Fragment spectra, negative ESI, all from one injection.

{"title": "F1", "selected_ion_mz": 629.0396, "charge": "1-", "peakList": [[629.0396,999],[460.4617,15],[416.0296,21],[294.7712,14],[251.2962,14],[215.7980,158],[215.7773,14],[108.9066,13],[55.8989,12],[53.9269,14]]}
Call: Likely inorganic or metal-containing ion. Confidence 0.65. Retention 0.2 min.

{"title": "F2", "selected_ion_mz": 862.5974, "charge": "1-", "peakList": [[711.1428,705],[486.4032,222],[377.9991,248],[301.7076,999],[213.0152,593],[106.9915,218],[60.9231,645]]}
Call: Ion formula probably C49H85NO9P-. The spectrum may be mixed. Retention 0.7 min.

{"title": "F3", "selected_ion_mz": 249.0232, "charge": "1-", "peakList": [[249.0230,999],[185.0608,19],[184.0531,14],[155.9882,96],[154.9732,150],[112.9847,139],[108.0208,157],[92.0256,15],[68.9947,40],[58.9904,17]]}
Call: Low-mass fragments fit 108.0208 C4H2N3O-, 92.0256 C4H2N3-. Retention 1.2 min.

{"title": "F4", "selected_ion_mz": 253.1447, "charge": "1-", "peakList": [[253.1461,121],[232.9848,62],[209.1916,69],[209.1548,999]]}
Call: Tentatively C=C1C(=O)OC(CCCCCCCC)C1C(=O)O (C14H22O4, [M-H]-). Confidence 0.66. Retention 1.5 min.
Assigned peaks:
- m/z 209.1548 C13H21O2-
- m/z 253.1461 C14H21O4- precursor
Candidates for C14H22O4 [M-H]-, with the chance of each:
- C=C1C(=O)OC(CCCCCCCC)C1C(=O)O 0.66
- 4-octyl-3,3a,4,6a-tetrahydrofuro[2,3-c]furan-2,6-dione, CCCCCCCCC1OC(=O)C2OC(=O)CC12 0.03
- none of these 0.31

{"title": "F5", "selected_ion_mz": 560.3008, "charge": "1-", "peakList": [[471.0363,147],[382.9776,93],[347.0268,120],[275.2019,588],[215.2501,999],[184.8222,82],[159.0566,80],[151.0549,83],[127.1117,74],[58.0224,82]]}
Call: Ion formula probably C27H47NO9P-. This scan alone may not settle the call. Retention 1.8 min.

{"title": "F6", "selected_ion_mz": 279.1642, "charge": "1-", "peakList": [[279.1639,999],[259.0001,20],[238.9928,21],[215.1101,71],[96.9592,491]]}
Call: Ion C13H27O4S-, likely [M-H]- of C13H28O4S; structure open. Retention 2.0 min.

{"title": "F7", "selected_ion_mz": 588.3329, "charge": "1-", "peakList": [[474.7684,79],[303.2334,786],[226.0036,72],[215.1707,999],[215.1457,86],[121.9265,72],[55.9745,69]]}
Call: The ion is C29H51NO9P-. This scan alone may not settle the call. Some main peaks are unassigned, so the spectrum may be mixed. Retention 2.2 min.

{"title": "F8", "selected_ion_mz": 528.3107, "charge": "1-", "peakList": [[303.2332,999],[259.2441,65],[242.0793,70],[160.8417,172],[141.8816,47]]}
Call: Ion C27H47NO7P-, likely [M-H]- of C27H48NO7P; structure open. Likely class: Glycerophospholipids. This scan alone may not settle the call. Confidence 0.92. Retention 2.3 min.
Assigned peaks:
- m/z 259.2441 C19H31-
- m/z 303.2332 C20H31O2-

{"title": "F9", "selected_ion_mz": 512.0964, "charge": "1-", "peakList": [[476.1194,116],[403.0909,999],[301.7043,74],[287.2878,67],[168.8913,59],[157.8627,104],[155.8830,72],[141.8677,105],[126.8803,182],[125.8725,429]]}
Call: Likely inorganic or metal-containing ion. Confidence 0.80. Retention 3.1 min.

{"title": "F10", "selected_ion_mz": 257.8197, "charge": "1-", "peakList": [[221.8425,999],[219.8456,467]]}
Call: Likely inorganic or metal-containing ion. Confidence 0.80. Retention 5.1 min.

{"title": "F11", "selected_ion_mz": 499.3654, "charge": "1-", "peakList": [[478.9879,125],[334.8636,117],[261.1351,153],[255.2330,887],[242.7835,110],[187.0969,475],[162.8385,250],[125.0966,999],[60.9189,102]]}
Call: The ion is C28H51O7-. This scan alone may not settle the call. Retention 5.6 min.

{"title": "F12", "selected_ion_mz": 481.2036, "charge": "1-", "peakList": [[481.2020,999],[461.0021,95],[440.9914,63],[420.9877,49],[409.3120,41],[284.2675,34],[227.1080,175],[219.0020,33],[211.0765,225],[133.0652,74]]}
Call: Tentatively bis[4-[2-(4-hydroxyphenyl)propan-2-yl]phenyl] carbonate, CC(C)(c1ccc(O)cc1)c1ccc(OC(=O)Oc2ccc(C(C)(C)c3ccc(O)cc3)cc2)cc1 or a related isomer (C31H30O5, [M-H]-). Retention 5.6 min.

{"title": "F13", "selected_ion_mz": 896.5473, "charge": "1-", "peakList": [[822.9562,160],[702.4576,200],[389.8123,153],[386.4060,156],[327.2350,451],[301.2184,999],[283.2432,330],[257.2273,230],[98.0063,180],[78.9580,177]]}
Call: Ion formula probably C51H79NO10P-. Another ion of the same compound would help confirm this. Retention 8.1 min.

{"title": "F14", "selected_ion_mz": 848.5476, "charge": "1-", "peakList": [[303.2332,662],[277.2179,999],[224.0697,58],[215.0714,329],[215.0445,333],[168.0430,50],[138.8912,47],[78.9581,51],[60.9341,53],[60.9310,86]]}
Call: Ion C47H79NO10P-, likely [M+HCOO]- of C46H78NO8P; structure open. Likely class: Glycerophospholipids. This scan alone may not settle the call. Confidence 0.73. Retention 8.2 min.
Assigned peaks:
- m/z 168.0430 C4H11NO4P-
- m/z 215.0445 C8H9NO6-•
- m/z 215.0714 C13H11O3-
- m/z 224.0697 C7H15NO5P-
- m/z 277.2179 C18H29O2-
- m/z 303.2332 C20H31O2-

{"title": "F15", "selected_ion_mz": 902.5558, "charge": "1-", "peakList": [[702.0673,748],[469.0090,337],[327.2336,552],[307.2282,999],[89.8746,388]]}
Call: Tentatively CCC=CCC=CCC=CCC=CCC=CCC=CCCC(=O)OC(COC(=O)CCCC=CCC1C(O)CC(O)C1C=CC(O)CCCCC)COP(=O)([O-])OCC[N+](C)(C)C or a related isomer (C50H82NO11P, [M-H]-). Confidence 0.51. Retention 8.4 min.
Assigned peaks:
- m/z 307.2282 C19H31O3-
- m/z 327.2336 C22H31O2-

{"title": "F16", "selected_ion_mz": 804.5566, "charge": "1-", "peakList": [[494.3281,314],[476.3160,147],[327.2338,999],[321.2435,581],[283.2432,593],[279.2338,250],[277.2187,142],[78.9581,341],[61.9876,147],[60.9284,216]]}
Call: Ion formula probably C46H79NO8P-. Confidence 0.69. Retention 9.0 min.
Assigned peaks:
- m/z 277.2187 C18H29O2-
- m/z 279.2338 C18H31O2-
- m/z 327.2338 C22H31O2-
- m/z 476.3160 C24H47NO6P-

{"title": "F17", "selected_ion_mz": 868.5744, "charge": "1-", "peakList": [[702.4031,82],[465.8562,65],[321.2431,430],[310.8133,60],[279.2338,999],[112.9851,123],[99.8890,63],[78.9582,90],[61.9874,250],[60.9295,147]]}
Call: Ion formula probably C47H83NO11P-. Another ion of the same compound would help confirm this. Confidence 0.65. Retention 9.2 min.
Assigned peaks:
- m/z 279.2338 C18H31O2-
- m/z 702.4031 C35H61NO11P-

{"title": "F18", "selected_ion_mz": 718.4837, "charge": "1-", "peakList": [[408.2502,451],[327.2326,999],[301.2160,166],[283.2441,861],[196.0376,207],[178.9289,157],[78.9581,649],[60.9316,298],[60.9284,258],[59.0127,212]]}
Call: Ion formula probably C41H69NO7P-. Another ion of the same compound would help confirm this. Retention 9.3 min.

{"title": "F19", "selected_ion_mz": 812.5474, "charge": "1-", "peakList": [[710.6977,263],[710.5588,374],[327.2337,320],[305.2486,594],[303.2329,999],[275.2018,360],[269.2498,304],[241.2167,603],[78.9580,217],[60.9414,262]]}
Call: Ion formula probably C44H79NO10P-. Another ion of the same compound would help confirm this. Retention 9.4 min.

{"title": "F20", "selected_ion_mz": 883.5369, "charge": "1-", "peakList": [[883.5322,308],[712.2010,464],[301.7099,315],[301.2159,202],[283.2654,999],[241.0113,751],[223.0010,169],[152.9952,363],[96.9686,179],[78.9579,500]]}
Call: The ion is C47H80O13P-. This scan alone may not settle the call. Retention 9.6 min.

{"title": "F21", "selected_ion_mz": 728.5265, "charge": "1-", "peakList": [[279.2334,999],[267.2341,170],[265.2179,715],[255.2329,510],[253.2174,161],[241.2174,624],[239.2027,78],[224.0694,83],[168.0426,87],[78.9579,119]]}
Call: Ion C40H75NO8P-, likely [M-H]- of C40H76NO8P; structure open. Likely class: Glycerophospholipids. Confidence 0.92. Retention 9.7 min.
Assigned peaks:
- m/z 224.0694 C7H15NO5P-
- m/z 239.2027 C15H27O2-
- m/z 241.2174 C15H29O2-
- m/z 253.2174 C16H29O2-
- m/z 265.2179 C17H29O2-
- m/z 267.2341 C17H31O2-
- m/z 279.2334 C18H31O2-

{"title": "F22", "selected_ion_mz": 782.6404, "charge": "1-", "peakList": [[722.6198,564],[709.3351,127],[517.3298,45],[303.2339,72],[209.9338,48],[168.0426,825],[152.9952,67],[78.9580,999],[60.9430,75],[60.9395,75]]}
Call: Losses from the precursor: C2H4O2 to 722.6198. Low-mass fragments fit 168.0426 C6H6N3O3-. Retention 9.9 min.

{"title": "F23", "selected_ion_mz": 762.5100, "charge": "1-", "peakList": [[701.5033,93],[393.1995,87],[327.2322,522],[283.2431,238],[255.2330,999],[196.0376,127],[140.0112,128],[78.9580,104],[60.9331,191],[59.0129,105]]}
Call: The ion is C43H73NO8P-. This scan alone may not settle the call. Retention 9.9 min.

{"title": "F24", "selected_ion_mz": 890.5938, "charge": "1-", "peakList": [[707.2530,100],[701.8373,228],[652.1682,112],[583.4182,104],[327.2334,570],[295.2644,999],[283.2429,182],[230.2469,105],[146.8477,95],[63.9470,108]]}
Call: Ion formula probably C50H85NO10P-. Retention 10.0 min.

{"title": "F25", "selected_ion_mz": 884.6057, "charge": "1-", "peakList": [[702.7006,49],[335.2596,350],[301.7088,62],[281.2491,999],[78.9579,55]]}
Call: Ion formula probably C48H87NO11P-. Another ion of the same compound would help confirm this. Confidence 0.88. Retention 10.4 min.
Assigned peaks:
- m/z 281.2491 C18H33O2-
- m/z 335.2596 C21H35O3-

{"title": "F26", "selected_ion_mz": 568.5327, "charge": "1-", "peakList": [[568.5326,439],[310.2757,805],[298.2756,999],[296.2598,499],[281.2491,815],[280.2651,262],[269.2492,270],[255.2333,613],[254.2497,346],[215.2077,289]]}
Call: Ion C35H70NO4-, likely [M-H]- of C35H71NO4; structure open. Confidence 0.97. Retention 10.5 min.
Assigned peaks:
- m/z 254.2497 C16H32NO-
- m/z 255.2333 C16H31O2-
- m/z 269.2492 C17H33O2-
- m/z 280.2651 C18H34NO-
- m/z 281.2491 C18H33O2-
- m/z 296.2598 C18H34NO2-
- m/z 298.2756 C18H36NO2-
- m/z 310.2757 C19H36NO2-
- m/z 568.5326 C35H70NO4- precursor

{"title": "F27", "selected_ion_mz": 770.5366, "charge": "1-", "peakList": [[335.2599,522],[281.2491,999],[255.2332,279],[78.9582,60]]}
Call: Ion formula probably C42H77NO9P-. Another ion of the same compound would help confirm this. Confidence 0.77. Retention 10.6 min.
Assigned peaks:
- m/z 255.2332 C16H31O2-
- m/z 281.2491 C18H33O2-
- m/z 335.2599 C21H35O3-

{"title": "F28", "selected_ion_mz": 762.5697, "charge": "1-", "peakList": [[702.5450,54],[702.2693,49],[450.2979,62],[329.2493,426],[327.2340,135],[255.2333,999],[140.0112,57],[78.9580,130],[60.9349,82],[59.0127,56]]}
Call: Ion C41H81NO9P-, likely [M+HCOO]- of C40H80NO7P; structure open. Confidence 0.83. Retention 10.7 min.
Assigned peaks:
- m/z 255.2333 C16H31O2-
- m/z 327.2340 C22H31O2-
- m/z 329.2493 C22H33O2-
- m/z 702.5450 C39H77NO7P-

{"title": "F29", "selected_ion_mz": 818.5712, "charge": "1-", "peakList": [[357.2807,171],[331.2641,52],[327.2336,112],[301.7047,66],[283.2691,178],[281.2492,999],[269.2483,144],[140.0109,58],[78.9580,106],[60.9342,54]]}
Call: Likely the lipid PE 40:3 (C45H84NO8P, [M+Na-2H]-). Another ion of the same compound would help confirm this. Confidence 0.74. Retention 10.8 min.
Assigned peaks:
- m/z 281.2492 C18H33O2-
- m/z 327.2336 C22H31O2-
- m/z 331.2641 C20H36NaO2-
- m/z 357.2807 C24H37O2-

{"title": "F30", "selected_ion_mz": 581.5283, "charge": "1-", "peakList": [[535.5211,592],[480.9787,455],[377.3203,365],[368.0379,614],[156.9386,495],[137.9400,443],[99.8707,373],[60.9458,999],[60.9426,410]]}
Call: Likely inorganic or metal-containing ion. Confidence 0.65. Retention 10.9 min.

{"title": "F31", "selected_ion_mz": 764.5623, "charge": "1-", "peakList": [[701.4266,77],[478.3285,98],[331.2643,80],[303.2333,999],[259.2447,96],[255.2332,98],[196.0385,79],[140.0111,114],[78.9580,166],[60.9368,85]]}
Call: Ion formula probably C44H79NO7P-. Retention 11.6 min.
Assigned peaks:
- m/z 140.0111 C6H4O4-•
- m/z 196.0385 C5H11NO5P-
- m/z 255.2332 C16H31O2-
- m/z 259.2447 C19H31-
- m/z 303.2333 C20H31O2-

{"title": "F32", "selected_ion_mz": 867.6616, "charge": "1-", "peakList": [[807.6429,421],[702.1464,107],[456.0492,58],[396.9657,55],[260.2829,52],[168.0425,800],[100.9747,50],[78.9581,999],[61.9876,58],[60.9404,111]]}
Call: Losses from the precursor: C2H4O2 to 807.6429. Low-mass fragments fit 168.0425 C6H6N3O3-. Retention 11.6 min.

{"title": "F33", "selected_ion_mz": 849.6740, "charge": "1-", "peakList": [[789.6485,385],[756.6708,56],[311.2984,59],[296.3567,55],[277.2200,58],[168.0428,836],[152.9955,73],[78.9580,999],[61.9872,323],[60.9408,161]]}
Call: The ion is C46H94N2O9P-. Retention 11.7 min.

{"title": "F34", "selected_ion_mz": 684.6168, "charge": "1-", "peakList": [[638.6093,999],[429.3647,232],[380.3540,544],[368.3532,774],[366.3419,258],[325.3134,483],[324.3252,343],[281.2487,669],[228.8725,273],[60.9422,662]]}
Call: Ion formula probably C41H82NO6-. This scan alone may not settle the call. Retention 12.3 min.

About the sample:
Sample origin: Danio rerio
Acquired on: Thermo Q Exactive HF-X Orbitrap
Material: muscle
Genotype: tango2 mutant
Method: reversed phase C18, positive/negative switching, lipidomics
Time: 4 weeks
Run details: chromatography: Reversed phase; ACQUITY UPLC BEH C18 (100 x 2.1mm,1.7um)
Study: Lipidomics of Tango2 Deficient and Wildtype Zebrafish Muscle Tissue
